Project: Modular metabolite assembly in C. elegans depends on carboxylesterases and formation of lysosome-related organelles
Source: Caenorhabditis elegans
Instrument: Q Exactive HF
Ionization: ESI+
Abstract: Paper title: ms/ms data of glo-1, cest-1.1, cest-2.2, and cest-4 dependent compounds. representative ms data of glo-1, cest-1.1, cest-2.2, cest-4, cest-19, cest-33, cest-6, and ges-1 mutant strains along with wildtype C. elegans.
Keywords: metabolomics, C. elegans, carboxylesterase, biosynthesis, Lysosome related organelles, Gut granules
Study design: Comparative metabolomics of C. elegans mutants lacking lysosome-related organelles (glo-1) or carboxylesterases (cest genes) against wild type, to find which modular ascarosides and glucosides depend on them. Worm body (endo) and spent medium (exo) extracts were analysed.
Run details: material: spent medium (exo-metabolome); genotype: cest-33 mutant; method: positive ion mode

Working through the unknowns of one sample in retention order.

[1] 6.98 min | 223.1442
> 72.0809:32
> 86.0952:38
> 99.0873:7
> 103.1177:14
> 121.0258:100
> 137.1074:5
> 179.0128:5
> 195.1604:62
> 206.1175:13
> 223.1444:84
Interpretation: Ion formula probably C12H19N2O2+. This scan alone may not settle the call.

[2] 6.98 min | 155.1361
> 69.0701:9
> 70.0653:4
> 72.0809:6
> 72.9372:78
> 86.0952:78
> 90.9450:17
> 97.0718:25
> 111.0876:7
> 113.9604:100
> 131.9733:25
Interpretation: No confident match or formula.

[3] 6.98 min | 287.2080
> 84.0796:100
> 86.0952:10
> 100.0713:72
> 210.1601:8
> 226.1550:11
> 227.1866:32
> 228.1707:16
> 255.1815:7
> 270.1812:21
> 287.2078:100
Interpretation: Ion formula probably C13H27N4O3+. This spectrum alone may not be enough to confirm it. Confidence 0.68.
Fragment ions: m/z 287.2078 C13H27N4O3+ (precursor); m/z 270.1812 C13H24N3O3+ loss of NH3; m/z 255.1815 C12H23N4O2+ loss of CH4O; m/z 228.1707 C11H22N3O2+ loss of C2H5NO; m/z 227.1866 C11H23N4O+ loss of C2H4O2; m/z 226.1550 C11H20N3O2+ loss of C2H7NO; m/z 210.1601 C11H20N3O+ loss of C2H7NO2; m/z 86.0952 C5H12N+; m/z 84.0796 C5H10N+

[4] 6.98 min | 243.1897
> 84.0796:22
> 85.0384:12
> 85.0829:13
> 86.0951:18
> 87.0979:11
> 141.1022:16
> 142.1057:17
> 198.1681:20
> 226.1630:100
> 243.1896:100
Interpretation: Ion formula probably C12H24N3O2+. What was isolated is the M+1 isotope of that ion.

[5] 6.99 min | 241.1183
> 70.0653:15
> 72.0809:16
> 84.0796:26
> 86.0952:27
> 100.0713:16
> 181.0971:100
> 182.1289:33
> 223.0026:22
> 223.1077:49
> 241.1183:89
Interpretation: C11H17N2O4+; most likely C11H16N2O4 as [M+H]+. No structure assigned. Confidence 0.73.
Fragment ions: m/z 241.1183 C11H17N2O4+ (precursor); m/z 223.1077 C11H15N2O3+ loss of H2O; m/z 181.0971 C9H13N2O2+ loss of C2H4O2; m/z 86.0952 C5H12N+; m/z 84.0796 C5H10N+; m/z 72.0809 C4H10N+; m/z 70.0653 C4H8N+

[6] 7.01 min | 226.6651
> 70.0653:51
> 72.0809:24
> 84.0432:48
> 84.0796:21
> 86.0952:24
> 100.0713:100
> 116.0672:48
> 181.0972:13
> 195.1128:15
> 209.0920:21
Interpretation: Unknown.

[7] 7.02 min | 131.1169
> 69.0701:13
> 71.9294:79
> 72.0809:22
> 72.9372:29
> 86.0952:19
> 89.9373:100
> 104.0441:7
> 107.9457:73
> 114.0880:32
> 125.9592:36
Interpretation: Precursor loses CH3NO to 86.0952. Low-mass fragments fit 72.0809 C4H10N+, 69.0701 C5H9+.

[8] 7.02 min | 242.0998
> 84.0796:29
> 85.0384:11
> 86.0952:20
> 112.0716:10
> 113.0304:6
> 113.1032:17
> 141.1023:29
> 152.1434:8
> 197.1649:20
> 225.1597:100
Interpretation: The ion is C9H17NNaO5+. Another ion of the same compound would help confirm this.
